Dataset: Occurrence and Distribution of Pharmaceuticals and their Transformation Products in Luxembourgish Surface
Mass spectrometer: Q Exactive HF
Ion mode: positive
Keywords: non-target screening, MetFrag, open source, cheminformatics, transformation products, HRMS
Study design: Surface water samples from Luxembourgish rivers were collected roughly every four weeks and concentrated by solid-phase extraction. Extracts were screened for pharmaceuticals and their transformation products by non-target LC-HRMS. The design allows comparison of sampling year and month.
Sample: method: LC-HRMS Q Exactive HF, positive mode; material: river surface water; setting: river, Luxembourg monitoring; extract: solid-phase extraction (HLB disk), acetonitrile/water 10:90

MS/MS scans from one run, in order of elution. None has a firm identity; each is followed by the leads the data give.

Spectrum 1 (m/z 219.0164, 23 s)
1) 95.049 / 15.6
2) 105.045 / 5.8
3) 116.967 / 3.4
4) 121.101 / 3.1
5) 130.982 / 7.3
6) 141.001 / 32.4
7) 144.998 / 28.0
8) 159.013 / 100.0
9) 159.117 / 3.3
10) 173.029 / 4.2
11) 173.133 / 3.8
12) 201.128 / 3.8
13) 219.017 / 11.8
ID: By mass alone: 105.045 C6H5N2+. No formula scored well. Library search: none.

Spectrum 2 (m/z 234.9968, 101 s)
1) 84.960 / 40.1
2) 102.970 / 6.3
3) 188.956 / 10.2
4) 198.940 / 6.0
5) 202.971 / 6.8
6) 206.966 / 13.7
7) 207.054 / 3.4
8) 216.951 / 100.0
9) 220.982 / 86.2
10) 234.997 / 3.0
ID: Likely inorganic or metal-containing ion. Confidence 0.80.

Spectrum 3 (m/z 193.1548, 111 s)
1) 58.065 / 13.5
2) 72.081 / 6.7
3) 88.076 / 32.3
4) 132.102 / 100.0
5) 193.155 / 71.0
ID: Ion C8H21N2O3+, likely [M+H]+ of C8H20N2O3; structure open. Confidence 0.88.
Peaks: 58.065 = C3H8N+; 72.081 = C4H10N+; 88.076 = C4H10NO+; 132.102 = C6H14NO2+; 193.155 = C8H21N2O3+ (precursor)

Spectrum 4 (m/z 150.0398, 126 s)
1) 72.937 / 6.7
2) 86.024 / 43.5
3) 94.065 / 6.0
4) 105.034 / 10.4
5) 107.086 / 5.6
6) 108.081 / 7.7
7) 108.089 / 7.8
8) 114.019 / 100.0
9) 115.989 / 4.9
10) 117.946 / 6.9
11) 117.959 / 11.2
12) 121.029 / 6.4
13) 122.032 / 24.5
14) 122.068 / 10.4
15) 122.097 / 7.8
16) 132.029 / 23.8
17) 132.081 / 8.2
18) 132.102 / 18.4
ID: Ion C4H8NO5+, likely [M+H]+ of C4H7NO5; structure open. Confidence 0.86.
Peaks: 86.024 = C3H4NO2+; 114.019 = C4H4NO3+; 132.029 = C4H6NO4+

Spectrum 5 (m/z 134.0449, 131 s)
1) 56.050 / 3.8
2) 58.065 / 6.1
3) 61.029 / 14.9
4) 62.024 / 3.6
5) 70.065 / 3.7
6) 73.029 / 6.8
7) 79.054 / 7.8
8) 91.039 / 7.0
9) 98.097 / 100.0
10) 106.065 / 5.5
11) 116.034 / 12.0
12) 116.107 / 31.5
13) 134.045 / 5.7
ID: Ion formula C4H8NO4+; adduct and structure open.

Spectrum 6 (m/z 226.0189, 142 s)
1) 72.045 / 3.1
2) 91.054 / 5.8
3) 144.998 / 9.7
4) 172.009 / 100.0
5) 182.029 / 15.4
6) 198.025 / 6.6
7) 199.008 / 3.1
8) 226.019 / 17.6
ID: Losses from the precursor: CO2 to 182.029. By mass alone: 91.054 C7H7+. No formula scored well. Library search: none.

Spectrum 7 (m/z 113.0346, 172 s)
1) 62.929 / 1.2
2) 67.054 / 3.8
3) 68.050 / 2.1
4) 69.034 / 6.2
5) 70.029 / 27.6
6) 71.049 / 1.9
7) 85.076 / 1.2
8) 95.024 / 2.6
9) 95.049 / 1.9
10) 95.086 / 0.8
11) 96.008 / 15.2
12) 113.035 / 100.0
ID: [M+H]+ of C4H4N2O2, probably Uracil, O=c1cc[nH]c(=O)[nH]1. Class: Diazines. Confidence 0.79.
Candidates for C4H4N2O2 [M+H]+, with the chance of each: Uracil, O=c1cc[nH]c(=O)[nH]1 (0.79); not listed (0.21)
Peaks: 70.029 = C3H4NO+; 95.024 = C4H3N2O+; 96.008 = C4H2NO2+; 113.035 = C4H5N2O2+ (precursor)

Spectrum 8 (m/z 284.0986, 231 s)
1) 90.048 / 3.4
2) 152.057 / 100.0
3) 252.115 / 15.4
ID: Ion C10H14N5O5+, likely [M+H]+ of C10H13N5O5; structure open. Confidence 0.84.
Candidates for C10H13N5O5 [M+H]+, with the chance of each: Guanosine, Nc1nc2c(ncn2C2OC(CO)C(O)C2O)c(=O)[nH]1 (0.35); Crotonoside, Nc1nc(O)nc2c1ncn2C1OC(CO)C(O)C1O (0.04); not listed (0.61)
Peaks: 152.057 = C5H6N5O+
